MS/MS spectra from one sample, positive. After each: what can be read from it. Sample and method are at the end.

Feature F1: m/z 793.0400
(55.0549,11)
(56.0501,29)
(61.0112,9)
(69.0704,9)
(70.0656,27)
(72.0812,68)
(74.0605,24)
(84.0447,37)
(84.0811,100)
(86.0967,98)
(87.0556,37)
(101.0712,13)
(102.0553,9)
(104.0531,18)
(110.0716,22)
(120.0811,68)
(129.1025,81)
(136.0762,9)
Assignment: Small ions: 136.0762 C8H10NO+, 129.1025 C6H13N2O+, 120.0811 C8H10N+, 110.0716 C5H8N3+, 102.0553 C4H8NO2+, 101.0712 C4H9N2O+, 87.0556 C3H7N2O+, 86.0967 C5H12N+, 84.0811 C5H10N+, 84.0447 C4H6NO+, 74.0605 C3H8NO+, 72.0812 C4H10N+, 70.0656 C4H8N+, 69.0704 C5H9+, 56.0501 C3H6N+, 55.0549 C4H7+. Commonly read as 120.0811 (phenylalanine immonium), 110.0716 (histidine immonium), 86.0967 (leucine or isoleucine immonium), though other structures fit. No formula scored well. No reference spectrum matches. RT 243 s.

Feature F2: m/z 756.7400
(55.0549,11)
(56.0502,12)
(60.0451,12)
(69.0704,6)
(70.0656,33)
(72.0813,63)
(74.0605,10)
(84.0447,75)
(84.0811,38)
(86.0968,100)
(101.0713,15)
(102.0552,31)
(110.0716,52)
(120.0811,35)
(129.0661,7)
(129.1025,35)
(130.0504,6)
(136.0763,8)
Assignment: Small ions: 136.0763 C8H10NO+, 130.0504 C5H8NO3+, 129.1025 C6H13N2O+, 129.0661 C5H9N2O2+, 120.0811 C8H10N+, 110.0716 C5H8N3+, 102.0552 C4H8NO2+, 101.0713 C4H9N2O+, 86.0968 C5H12N+, 84.0811 C5H10N+, 84.0447 C4H6NO+, 74.0605 C3H8NO+, 72.0813 C4H10N+, 70.0656 C4H8N+, 69.0704 C5H9+, 60.0451 C2H6NO+, 56.0502 C3H6N+, 55.0549 C4H7+. Commonly read as 120.0811 (phenylalanine immonium), 110.0716 (histidine immonium), 86.0968 (leucine or isoleucine immonium), though other structures fit. No formula scored well. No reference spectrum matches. RT 245 s.

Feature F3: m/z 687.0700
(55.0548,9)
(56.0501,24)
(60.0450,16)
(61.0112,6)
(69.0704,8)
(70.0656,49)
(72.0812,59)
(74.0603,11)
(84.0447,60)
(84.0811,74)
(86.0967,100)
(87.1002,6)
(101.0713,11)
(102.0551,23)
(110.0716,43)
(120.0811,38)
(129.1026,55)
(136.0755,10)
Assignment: Small ions: 129.1026 C6H13N2O+, 120.0811 C8H10N+, 110.0716 C5H8N3+, 102.0551 C4H8NO2+, 101.0713 C4H9N2O+, 86.0967 C5H12N+, 84.0811 C5H10N+, 84.0447 C4H6NO+, 74.0603 C3H8NO+, 72.0812 C4H10N+, 70.0656 C4H8N+, 69.0704 C5H9+, 60.0450 C2H6NO+, 56.0501 C3H6N+, 55.0548 C4H7+. Commonly read as 120.0811 (phenylalanine immonium), 110.0716 (histidine immonium), 86.0967 (leucine or isoleucine immonium), though other structures fit. No formula scored well. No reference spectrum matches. RT 256 s.

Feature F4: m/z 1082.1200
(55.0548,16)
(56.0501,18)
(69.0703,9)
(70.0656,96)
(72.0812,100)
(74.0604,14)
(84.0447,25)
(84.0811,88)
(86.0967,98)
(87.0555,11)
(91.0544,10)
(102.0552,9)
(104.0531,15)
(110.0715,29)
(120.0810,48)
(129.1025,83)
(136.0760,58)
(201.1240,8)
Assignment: Small ions: 136.0760 C8H10NO+, 129.1025 C6H13N2O+, 120.0810 C8H10N+, 110.0715 C5H8N3+, 102.0552 C4H8NO2+, 91.0544 C7H7+, 87.0555 C3H7N2O+, 86.0967 C5H12N+, 84.0811 C5H10N+, 84.0447 C4H6NO+, 74.0604 C3H8NO+, 72.0812 C4H10N+, 70.0656 C4H8N+, 69.0703 C5H9+, 56.0501 C3H6N+, 55.0548 C4H7+. Commonly read as 136.0760 (tyrosine immonium), 120.0810 (phenylalanine immonium), 110.0715 (histidine immonium), though other structures fit. No formula scored well. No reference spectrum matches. RT 269 s.

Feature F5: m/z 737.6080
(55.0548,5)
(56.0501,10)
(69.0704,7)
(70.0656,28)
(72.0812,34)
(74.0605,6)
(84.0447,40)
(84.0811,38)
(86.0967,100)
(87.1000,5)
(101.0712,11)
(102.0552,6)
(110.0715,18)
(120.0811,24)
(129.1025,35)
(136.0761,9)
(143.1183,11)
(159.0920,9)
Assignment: Small ions: 159.0920 C10H11N2+, 143.1183 C7H15N2O+, 136.0761 C8H10NO+, 129.1025 C6H13N2O+, 120.0811 C8H10N+, 110.0715 C5H8N3+, 102.0552 C4H8NO2+, 101.0712 C4H9N2O+, 86.0967 C5H12N+, 84.0811 C5H10N+, 84.0447 C4H6NO+, 74.0605 C3H8NO+, 72.0812 C4H10N+, 70.0656 C4H8N+, 69.0704 C5H9+, 56.0501 C3H6N+, 55.0548 C4H7+. Commonly read as 120.0811 (phenylalanine immonium), 110.0715 (histidine immonium), 86.0967 (leucine or isoleucine immonium), though other structures fit. No formula scored well. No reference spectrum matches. RT 270 s.

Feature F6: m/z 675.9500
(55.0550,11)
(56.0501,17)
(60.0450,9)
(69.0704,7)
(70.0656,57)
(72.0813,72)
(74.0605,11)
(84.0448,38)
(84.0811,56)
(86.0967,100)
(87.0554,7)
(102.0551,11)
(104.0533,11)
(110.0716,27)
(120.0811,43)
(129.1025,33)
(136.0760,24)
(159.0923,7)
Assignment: Small ions: 159.0923 C10H11N2+, 136.0760 C8H10NO+, 129.1025 C6H13N2O+, 120.0811 C8H10N+, 110.0716 C5H8N3+, 102.0551 C4H8NO2+, 87.0554 C3H7N2O+, 86.0967 C5H12N+, 84.0811 C5H10N+, 84.0448 C4H6NO+, 74.0605 C3H8NO+, 72.0813 C4H10N+, 70.0656 C4H8N+, 69.0704 C5H9+, 60.0450 C2H6NO+, 56.0501 C3H6N+, 55.0550 C4H7+. Commonly read as 136.0760 (tyrosine immonium), 120.0811 (phenylalanine immonium), 110.0716 (histidine immonium), though other structures fit. No formula scored well. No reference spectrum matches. RT 282 s.

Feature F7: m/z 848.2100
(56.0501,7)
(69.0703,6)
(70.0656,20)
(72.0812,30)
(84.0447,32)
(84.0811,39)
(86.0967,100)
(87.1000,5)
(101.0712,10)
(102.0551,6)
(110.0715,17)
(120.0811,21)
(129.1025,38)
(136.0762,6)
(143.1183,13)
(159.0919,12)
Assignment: Small ions: 159.0919 C10H11N2+, 143.1183 C7H15N2O+, 136.0762 C8H10NO+, 129.1025 C6H13N2O+, 120.0811 C8H10N+, 110.0715 C5H8N3+, 102.0551 C4H8NO2+, 101.0712 C4H9N2O+, 86.0967 C5H12N+, 84.0811 C5H10N+, 84.0447 C4H6NO+, 72.0812 C4H10N+, 70.0656 C4H8N+, 69.0703 C5H9+, 56.0501 C3H6N+. Commonly read as 120.0811 (phenylalanine immonium), 110.0715 (histidine immonium), 86.0967 (leucine or isoleucine immonium), though other structures fit. No formula scored well. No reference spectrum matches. RT 283 s.

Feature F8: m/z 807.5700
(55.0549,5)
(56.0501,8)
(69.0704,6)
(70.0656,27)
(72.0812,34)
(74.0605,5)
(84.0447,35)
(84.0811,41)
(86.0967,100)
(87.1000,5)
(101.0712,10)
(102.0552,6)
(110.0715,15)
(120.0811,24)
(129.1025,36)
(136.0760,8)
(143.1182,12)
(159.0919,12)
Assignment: Small ions: 159.0919 C10H11N2+, 143.1182 C7H15N2O+, 136.0760 C8H10NO+, 129.1025 C6H13N2O+, 120.0811 C8H10N+, 110.0715 C5H8N3+, 102.0552 C4H8NO2+, 101.0712 C4H9N2O+, 86.0967 C5H12N+, 84.0811 C5H10N+, 84.0447 C4H6NO+, 74.0605 C3H8NO+, 72.0812 C4H10N+, 70.0656 C4H8N+, 69.0704 C5H9+, 56.0501 C3H6N+. Commonly read as 120.0811 (phenylalanine immonium), 86.0967 (leucine or isoleucine immonium), 84.0811 (lysine or pipecolate immonium), though other structures fit. No formula scored well. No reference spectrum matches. RT 287 s.

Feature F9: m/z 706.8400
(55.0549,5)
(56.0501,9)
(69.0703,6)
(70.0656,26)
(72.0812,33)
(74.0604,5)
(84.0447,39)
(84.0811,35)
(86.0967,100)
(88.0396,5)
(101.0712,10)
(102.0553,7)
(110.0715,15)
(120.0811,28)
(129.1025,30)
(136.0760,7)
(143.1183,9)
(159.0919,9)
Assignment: Small ions: 159.0919 C10H11N2+, 143.1183 C7H15N2O+, 136.0760 C8H10NO+, 129.1025 C6H13N2O+, 120.0811 C8H10N+, 110.0715 C5H8N3+, 102.0553 C4H8NO2+, 101.0712 C4H9N2O+, 88.0396 C3H6NO2+, 86.0967 C5H12N+, 84.0811 C5H10N+, 84.0447 C4H6NO+, 74.0604 C3H8NO+, 72.0812 C4H10N+, 70.0656 C4H8N+, 69.0703 C5H9+, 56.0501 C3H6N+, 55.0549 C4H7+. Commonly read as 120.0811 (phenylalanine immonium), 110.0715 (histidine immonium), 86.0967 (leucine or isoleucine immonium), though other structures fit. No formula scored well. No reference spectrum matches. RT 290 s.

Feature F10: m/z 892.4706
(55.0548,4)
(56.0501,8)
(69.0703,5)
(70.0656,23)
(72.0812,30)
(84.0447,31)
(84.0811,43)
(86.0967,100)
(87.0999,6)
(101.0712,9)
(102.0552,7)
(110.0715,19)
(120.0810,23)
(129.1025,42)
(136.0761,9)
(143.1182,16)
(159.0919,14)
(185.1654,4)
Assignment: Small ions: 159.0919 C10H11N2+, 143.1182 C7H15N2O+, 136.0761 C8H10NO+, 129.1025 C6H13N2O+, 120.0810 C8H10N+, 110.0715 C5H8N3+, 102.0552 C4H8NO2+, 101.0712 C4H9N2O+, 86.0967 C5H12N+, 84.0811 C5H10N+, 84.0447 C4H6NO+, 72.0812 C4H10N+, 70.0656 C4H8N+, 69.0703 C5H9+, 56.0501 C3H6N+. Commonly read as 120.0810 (phenylalanine immonium), 110.0715 (histidine immonium), 86.0967 (leucine or isoleucine immonium), though other structures fit. No formula scored well. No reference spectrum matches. RT 290 s.

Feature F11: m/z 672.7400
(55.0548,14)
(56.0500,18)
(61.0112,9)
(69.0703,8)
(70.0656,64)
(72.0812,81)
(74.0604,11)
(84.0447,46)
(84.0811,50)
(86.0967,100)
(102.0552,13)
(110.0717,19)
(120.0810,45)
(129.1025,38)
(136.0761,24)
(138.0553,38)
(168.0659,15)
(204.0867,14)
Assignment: Tentative formulas, best first: C47H94N+, score 0.64. If C47H94N+: fragment formulas: 69.0703 C5H9+, 55.0548 C4H7+. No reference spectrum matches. RT 298 s.

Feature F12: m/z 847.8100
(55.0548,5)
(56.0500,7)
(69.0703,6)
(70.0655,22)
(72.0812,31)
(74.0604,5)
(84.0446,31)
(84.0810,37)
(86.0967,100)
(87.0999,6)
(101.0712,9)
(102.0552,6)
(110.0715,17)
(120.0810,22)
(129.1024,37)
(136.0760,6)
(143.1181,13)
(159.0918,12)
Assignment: Small ions: 159.0918 C10H11N2+, 143.1181 C7H15N2O+, 136.0760 C8H10NO+, 129.1024 C6H13N2O+, 120.0810 C8H10N+, 110.0715 C5H8N3+, 102.0552 C4H8NO2+, 101.0712 C4H9N2O+, 86.0967 C5H12N+, 84.0810 C5H10N+, 84.0446 C4H6NO+, 72.0812 C4H10N+, 70.0655 C4H8N+, 69.0703 C5H9+, 56.0500 C3H6N+. Commonly read as 120.0810 (phenylalanine immonium), 110.0715 (histidine immonium), 86.0967 (leucine or isoleucine immonium), though other structures fit. No formula scored well. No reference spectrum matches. RT 299 s.

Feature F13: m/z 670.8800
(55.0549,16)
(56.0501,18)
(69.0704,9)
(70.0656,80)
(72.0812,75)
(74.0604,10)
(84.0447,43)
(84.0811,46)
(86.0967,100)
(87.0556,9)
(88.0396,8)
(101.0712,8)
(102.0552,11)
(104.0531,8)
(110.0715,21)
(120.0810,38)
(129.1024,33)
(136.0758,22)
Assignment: Small ions: 136.0758 C8H10NO+, 129.1024 C6H13N2O+, 120.0810 C8H10N+, 110.0715 C5H8N3+, 102.0552 C4H8NO2+, 101.0712 C4H9N2O+, 88.0396 C3H6NO2+, 87.0556 C3H7N2O+, 86.0967 C5H12N+, 84.0811 C5H10N+, 84.0447 C4H6NO+, 74.0604 C3H8NO+, 72.0812 C4H10N+, 70.0656 C4H8N+, 69.0704 C5H9+, 56.0501 C3H6N+, 55.0549 C4H7+. Commonly read as 136.0758 (tyrosine immonium), 120.0810 (phenylalanine immonium), 110.0715 (histidine immonium), though other structures fit. No formula scored well. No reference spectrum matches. RT 300 s.

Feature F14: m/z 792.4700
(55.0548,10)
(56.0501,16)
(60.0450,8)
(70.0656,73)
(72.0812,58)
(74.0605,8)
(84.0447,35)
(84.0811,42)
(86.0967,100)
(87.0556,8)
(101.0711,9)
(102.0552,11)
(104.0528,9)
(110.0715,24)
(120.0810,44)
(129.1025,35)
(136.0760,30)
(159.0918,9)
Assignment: Small ions: 159.0918 C10H11N2+, 136.0760 C8H10NO+, 129.1025 C6H13N2O+, 120.0810 C8H10N+, 110.0715 C5H8N3+, 102.0552 C4H8NO2+, 101.0711 C4H9N2O+, 87.0556 C3H7N2O+, 86.0967 C5H12N+, 84.0811 C5H10N+, 84.0447 C4H6NO+, 74.0605 C3H8NO+, 72.0812 C4H10N+, 70.0656 C4H8N+, 60.0450 C2H6NO+, 56.0501 C3H6N+, 55.0548 C4H7+. Commonly read as 136.0760 (tyrosine immonium), 120.0810 (phenylalanine immonium), 110.0715 (histidine immonium), though other structures fit. No formula scored well. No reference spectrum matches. RT 303 s.

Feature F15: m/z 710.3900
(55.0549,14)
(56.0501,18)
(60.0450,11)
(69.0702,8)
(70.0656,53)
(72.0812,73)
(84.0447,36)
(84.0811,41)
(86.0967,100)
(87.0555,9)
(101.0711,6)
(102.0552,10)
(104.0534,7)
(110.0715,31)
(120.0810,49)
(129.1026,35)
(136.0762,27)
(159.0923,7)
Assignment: Small ions: 159.0923 C10H11N2+, 136.0762 C8H10NO+, 129.1026 C6H13N2O+, 120.0810 C8H10N+, 110.0715 C5H8N3+, 102.0552 C4H8NO2+, 101.0711 C4H9N2O+, 87.0555 C3H7N2O+, 86.0967 C5H12N+, 84.0811 C5H10N+, 84.0447 C4H6NO+, 72.0812 C4H10N+, 70.0656 C4H8N+, 69.0702 C5H9+, 60.0450 C2H6NO+, 56.0501 C3H6N+, 55.0549 C4H7+. Commonly read as 136.0762 (tyrosine immonium), 120.0810 (phenylalanine immonium), 110.0715 (histidine immonium), though other structures fit. No formula scored well. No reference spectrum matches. RT 317 s.

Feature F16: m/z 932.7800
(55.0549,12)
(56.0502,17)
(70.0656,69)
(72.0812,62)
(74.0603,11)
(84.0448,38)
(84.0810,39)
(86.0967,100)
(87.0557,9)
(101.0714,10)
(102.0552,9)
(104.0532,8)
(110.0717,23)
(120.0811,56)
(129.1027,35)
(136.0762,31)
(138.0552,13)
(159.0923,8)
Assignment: Small ions: 159.0923 C10H11N2+, 138.0552 C7H8NO2+, 136.0762 C8H10NO+, 129.1027 C6H13N2O+, 120.0811 C8H10N+, 110.0717 C5H8N3+, 102.0552 C4H8NO2+, 101.0714 C4H9N2O+, 87.0557 C3H7N2O+, 86.0967 C5H12N+, 84.0810 C5H10N+, 84.0448 C4H6NO+, 74.0603 C3H8NO+, 72.0812 C4H10N+, 70.0656 C4H8N+, 56.0502 C3H6N+, 55.0549 C4H7+. Commonly read as 136.0762 (tyrosine immonium), 120.0811 (phenylalanine immonium), 110.0717 (histidine immonium), though other structures fit. No formula scored well. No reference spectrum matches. RT 320 s.

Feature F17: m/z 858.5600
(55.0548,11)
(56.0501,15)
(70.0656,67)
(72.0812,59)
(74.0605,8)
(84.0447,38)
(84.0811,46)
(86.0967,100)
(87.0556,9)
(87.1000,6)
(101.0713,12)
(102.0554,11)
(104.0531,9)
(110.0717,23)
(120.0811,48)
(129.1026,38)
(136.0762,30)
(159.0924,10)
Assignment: Small ions: 159.0924 C10H11N2+, 136.0762 C8H10NO+, 129.1026 C6H13N2O+, 120.0811 C8H10N+, 110.0717 C5H8N3+, 102.0554 C4H8NO2+, 101.0713 C4H9N2O+, 87.0556 C3H7N2O+, 86.0967 C5H12N+, 84.0811 C5H10N+, 84.0447 C4H6NO+, 74.0605 C3H8NO+, 72.0812 C4H10N+, 70.0656 C4H8N+, 56.0501 C3H6N+, 55.0548 C4H7+. Commonly read as 136.0762 (tyrosine immonium), 120.0811 (phenylalanine immonium), 110.0717 (histidine immonium), though other structures fit. No formula scored well. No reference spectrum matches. RT 323 s.

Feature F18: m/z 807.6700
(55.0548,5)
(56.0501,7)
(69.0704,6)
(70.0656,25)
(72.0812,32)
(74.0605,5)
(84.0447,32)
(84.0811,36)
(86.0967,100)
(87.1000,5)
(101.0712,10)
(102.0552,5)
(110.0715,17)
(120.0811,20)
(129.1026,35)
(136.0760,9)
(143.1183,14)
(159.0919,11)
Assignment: Small ions: 159.0919 C10H11N2+, 143.1183 C7H15N2O+, 136.0760 C8H10NO+, 129.1026 C6H13N2O+, 120.0811 C8H10N+, 110.0715 C5H8N3+, 102.0552 C4H8NO2+, 101.0712 C4H9N2O+, 86.0967 C5H12N+, 84.0811 C5H10N+, 84.0447 C4H6NO+, 72.0812 C4H10N+, 70.0656 C4H8N+, 69.0704 C5H9+, 56.0501 C3H6N+. Commonly read as 120.0811 (phenylalanine immonium), 110.0715 (histidine immonium), 86.0967 (leucine or isoleucine immonium), though other structures fit. No formula scored well. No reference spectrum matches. RT 344 s.

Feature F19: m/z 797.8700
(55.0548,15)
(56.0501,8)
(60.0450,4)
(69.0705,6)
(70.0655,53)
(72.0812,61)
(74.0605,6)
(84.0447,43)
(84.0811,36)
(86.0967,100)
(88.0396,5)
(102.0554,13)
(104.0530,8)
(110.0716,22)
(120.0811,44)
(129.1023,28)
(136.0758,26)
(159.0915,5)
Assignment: Small ions: 159.0915 C10H11N2+, 136.0758 C8H10NO+, 129.1023 C6H13N2O+, 120.0811 C8H10N+, 110.0716 C5H8N3+, 102.0554 C4H8NO2+, 86.0967 C5H12N+, 84.0811 C5H10N+, 84.0447 C4H6NO+, 74.0605 C3H8NO+, 72.0812 C4H10N+, 70.0655 C4H8N+, 69.0705 C5H9+, 56.0501 C3H6N+, 55.0548 C4H7+. Commonly read as 136.0758 (tyrosine immonium), 120.0811 (phenylalanine immonium), 110.0716 (histidine immonium), though other structures fit. No formula scored well. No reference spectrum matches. RT 366 s.

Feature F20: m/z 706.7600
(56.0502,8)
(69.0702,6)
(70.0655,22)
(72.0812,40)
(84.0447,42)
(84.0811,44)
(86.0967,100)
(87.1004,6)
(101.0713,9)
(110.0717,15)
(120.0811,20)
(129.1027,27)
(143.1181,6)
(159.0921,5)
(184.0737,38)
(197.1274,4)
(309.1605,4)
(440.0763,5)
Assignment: Small ions: 159.0921 C10H11N2+, 143.1181 C7H15N2O+, 129.1027 C6H13N2O+, 120.0811 C8H10N+, 110.0717 C5H8N3+, 101.0713 C4H9N2O+, 86.0967 C5H12N+, 84.0811 C5H10N+, 84.0447 C4H6NO+, 72.0812 C4H10N+, 70.0655 C4H8N+, 69.0702 C5H9+, 56.0502 C3H6N+. Commonly read as 120.0811 (phenylalanine immonium), 84.0811 (lysine or pipecolate immonium), 84.0447 (glutamate or glutamine fragment), though other structures fit. No formula scored well. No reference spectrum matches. RT 397 s.

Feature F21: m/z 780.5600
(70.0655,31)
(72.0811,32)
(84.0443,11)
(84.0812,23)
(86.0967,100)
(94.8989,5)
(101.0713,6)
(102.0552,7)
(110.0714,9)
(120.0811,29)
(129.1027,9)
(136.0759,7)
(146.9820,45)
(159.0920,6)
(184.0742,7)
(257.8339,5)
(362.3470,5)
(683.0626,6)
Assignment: Small ions: 159.0920 C10H11N2+, 136.0759 C8H10NO+, 129.1027 C6H13N2O+, 120.0811 C8H10N+, 110.0714 C5H8N3+, 102.0552 C4H8NO2+, 101.0713 C4H9N2O+, 86.0967 C5H12N+, 84.0812 C5H10N+, 84.0443 C4H6NO+, 72.0811 C4H10N+, 70.0655 C4H8N+. Commonly read as 120.0811 (phenylalanine immonium), 84.0812 (lysine or pipecolate immonium), 70.0655 (proline immonium), though other structures fit. No formula scored well. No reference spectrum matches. RT 400 s.

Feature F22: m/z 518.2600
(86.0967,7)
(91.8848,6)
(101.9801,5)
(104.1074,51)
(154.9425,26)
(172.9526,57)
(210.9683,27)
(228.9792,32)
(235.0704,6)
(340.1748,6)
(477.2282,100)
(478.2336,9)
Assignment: Small ions: 104.1074 C5H14NO+, 86.0967 C5H12N+. Commonly read as 104.1074 (choline), though other structures fit. No formula scored well. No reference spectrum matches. RT 417 s.

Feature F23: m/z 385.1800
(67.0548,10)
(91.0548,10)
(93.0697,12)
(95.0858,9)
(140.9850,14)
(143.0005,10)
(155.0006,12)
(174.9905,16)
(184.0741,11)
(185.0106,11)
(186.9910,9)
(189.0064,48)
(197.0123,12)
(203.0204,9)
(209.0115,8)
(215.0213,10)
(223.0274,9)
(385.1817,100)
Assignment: Small ions: 95.0858 C7H11+, 93.0697 C7H9+, 91.0548 C7H7+, 67.0548 C5H7+. Commonly read as 91.0548 (benzyl or tropylium), though other structures fit. No formula scored well. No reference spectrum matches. RT 477 s.

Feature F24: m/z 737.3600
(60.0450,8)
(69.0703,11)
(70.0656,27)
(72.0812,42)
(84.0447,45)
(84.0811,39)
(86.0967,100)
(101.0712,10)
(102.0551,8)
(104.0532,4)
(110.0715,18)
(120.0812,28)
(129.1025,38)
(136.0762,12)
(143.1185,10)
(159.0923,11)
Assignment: Small ions: 159.0923 C10H11N2+, 143.1185 C7H15N2O+, 136.0762 C8H10NO+, 129.1025 C6H13N2O+, 120.0812 C8H10N+, 110.0715 C5H8N3+, 102.0551 C4H8NO2+, 101.0712 C4H9N2O+, 86.0967 C5H12N+, 84.0811 C5H10N+, 84.0447 C4H6NO+, 72.0812 C4H10N+, 70.0656 C4H8N+, 69.0703 C5H9+, 60.0450 C2H6NO+. Commonly read as 120.0812 (phenylalanine immonium), 110.0715 (histidine immonium), 86.0967 (leucine or isoleucine immonium), though other structures fit. Tentative formulas, best first: C47H49N2O6+, score 0.10. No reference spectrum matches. RT 718 s.

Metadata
Organism: Mus musculus
Instrument: Q Exactive
Study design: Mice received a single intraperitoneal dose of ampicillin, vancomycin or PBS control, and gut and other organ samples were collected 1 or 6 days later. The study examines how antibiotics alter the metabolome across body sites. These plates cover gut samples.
Sample metadata: method: reverse phase C18, positive ESI, Q Exactive; material: esophagus; extract: methanol-water (1:1)
Project: ABX 3D Mouse Plates 1-16
